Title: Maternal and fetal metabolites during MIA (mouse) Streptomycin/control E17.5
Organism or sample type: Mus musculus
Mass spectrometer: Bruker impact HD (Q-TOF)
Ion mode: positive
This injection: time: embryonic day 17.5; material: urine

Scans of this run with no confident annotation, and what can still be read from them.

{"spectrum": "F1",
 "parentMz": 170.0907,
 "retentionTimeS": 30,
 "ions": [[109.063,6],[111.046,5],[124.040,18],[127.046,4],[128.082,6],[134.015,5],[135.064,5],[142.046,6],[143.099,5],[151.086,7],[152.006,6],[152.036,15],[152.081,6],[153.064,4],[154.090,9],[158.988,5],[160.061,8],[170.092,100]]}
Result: Neutral losses: NH3 to 153.064, H2O to 152.081. No confident formula. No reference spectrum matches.

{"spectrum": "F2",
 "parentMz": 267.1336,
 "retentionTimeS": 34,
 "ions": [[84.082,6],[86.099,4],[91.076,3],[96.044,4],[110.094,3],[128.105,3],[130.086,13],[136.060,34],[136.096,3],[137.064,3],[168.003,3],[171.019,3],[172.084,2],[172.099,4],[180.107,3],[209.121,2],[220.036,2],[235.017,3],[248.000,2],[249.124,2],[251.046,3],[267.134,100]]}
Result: Ranked ion formulas (unconfirmed): C13H19N2O4+ (54% of fragment height). The first would be C13H18N2O4 as [M+H]+. Under C13H19N2O4+: fragments: 249.124 C13H17N2O3+, 136.096 C5H14NO3+, 136.060 C4H10NO4+, 130.086 C6H12NO2+, 96.044 C5H6NO+, 91.076 C4H11O2+, 84.082 C5H10N+. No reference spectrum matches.

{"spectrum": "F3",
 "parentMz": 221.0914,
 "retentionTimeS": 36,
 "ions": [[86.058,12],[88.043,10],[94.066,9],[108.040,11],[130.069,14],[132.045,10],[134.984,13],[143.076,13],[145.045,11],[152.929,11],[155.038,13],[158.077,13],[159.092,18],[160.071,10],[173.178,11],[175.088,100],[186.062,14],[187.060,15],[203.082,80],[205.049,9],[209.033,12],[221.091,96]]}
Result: Best ion formula, uncertain: C11H13N2O3+.
Assigned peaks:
  m/z 221.091 C11H13N2O3+ precursor
  m/z 203.082 C11H11N2O2+
  m/z 175.088 C10H11N2O+
  m/z 159.092 C10H11N2+
  m/z 132.045 C8H6NO+
  m/z 94.066 C6H8N+

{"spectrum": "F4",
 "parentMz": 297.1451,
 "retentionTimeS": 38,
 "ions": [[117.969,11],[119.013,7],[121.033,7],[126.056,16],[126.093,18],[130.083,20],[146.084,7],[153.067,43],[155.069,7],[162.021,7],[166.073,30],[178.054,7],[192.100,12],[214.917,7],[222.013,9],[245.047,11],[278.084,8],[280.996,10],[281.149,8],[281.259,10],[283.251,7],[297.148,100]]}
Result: Best ion formula, uncertain: C14H21N2O5+. This spectrum alone may not be enough to confirm it.

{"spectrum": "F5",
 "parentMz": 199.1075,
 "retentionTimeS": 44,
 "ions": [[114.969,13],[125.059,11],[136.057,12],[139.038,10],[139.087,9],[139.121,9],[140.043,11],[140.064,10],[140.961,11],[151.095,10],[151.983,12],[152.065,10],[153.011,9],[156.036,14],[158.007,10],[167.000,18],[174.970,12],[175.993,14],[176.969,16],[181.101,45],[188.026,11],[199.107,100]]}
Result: Best ion formula, uncertain: C9H15N2O3+.

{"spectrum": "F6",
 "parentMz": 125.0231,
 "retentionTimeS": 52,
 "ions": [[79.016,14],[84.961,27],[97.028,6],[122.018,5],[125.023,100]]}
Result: Best ion formula, uncertain: C6H5O3+.

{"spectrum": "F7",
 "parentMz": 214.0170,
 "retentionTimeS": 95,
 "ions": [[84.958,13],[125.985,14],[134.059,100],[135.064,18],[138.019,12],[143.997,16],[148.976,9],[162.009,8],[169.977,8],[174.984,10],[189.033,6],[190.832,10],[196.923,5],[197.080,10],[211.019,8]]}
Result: Neutral losses: SO3 to 134.059. Ranked ion formulas (unconfirmed): C8H8NO4S+ (32% of fragment height). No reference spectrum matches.

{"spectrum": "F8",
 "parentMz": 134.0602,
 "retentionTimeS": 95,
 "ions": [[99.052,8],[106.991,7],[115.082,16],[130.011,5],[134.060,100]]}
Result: Best ion formula, uncertain: C8H8NO+.

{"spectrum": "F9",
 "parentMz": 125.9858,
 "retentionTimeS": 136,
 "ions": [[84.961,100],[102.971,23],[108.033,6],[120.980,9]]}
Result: Likely calcium adduct ion: CaC3H4NO2+.

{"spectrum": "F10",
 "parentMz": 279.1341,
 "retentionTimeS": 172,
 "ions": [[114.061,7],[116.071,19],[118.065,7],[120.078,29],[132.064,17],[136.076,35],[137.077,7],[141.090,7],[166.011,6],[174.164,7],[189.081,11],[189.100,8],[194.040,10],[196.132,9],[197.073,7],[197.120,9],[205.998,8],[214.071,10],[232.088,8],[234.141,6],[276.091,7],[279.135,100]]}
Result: Ion formula C14H19N2O4+; adduct and structure open. Another ion of the same compound would help confirm this.

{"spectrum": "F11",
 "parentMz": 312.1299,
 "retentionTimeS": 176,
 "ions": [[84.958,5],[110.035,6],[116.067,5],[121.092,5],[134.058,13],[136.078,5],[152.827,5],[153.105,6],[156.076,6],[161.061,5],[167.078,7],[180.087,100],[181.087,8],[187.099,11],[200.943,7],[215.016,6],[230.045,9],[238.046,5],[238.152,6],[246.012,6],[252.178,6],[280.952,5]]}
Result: Ion C12H18N5O5+, likely [M+H]+ of C12H17N5O5; structure open.
Assigned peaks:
  m/z 238.046 C9H8N3O5+
  m/z 187.099 C10H11N4+
  m/z 156.076 C6H10N3O2+
  m/z 110.035 C4H4N3O+
Candidates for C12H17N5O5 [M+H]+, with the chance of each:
  N2,N2-Dimethylguanosine, CN(C)c1nc2c(ncn2C2OC(CO)C(O)C2O)c(=O)[nH]1 (0.34)
  not listed (0.66)

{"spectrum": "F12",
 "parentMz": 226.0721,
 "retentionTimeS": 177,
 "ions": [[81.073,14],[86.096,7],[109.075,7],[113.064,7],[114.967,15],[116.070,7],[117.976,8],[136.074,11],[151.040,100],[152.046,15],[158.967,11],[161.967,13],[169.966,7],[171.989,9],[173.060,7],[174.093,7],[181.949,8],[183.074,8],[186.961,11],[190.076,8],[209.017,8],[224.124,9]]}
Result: Best ion formula, uncertain: C10H12NO5+.
Assigned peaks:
  m/z 151.040 C8H7O3+

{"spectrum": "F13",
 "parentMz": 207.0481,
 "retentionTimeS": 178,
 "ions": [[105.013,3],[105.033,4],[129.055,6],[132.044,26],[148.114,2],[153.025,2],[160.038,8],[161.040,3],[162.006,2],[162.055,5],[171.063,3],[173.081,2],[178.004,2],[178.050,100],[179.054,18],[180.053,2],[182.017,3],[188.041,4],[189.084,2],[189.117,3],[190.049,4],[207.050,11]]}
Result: [M+H]+ of C10H7NO4; best candidate, uncertain: xanthurenic acid, O=C(O)c1cc(O)c2cccc(O)c2n1. The selected precursor is its M+1 isotope peak.

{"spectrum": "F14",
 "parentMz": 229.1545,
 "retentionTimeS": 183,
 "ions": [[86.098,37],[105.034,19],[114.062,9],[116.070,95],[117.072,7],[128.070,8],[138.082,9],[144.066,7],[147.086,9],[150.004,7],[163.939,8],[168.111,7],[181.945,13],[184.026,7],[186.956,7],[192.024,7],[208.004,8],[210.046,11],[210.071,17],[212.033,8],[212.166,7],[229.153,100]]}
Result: Small ions: 144.066 C6H10NO3+, 116.070 C5H10NO2+, 86.098 C5H12N+. Possible markers: 86.098 (leucine or isoleucine immonium). Ranked ion formulas (unconfirmed): C11H21N2O3+ (37% of fragment height). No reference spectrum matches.

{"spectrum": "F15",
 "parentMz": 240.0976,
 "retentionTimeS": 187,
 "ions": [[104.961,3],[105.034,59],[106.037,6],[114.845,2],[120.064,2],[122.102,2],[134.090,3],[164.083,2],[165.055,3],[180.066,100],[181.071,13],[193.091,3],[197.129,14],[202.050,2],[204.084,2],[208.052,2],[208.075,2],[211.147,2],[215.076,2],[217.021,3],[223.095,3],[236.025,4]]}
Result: Ranked ion formulas (unconfirmed): C10H14N3O4+ (49% of fragment height). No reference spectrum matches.
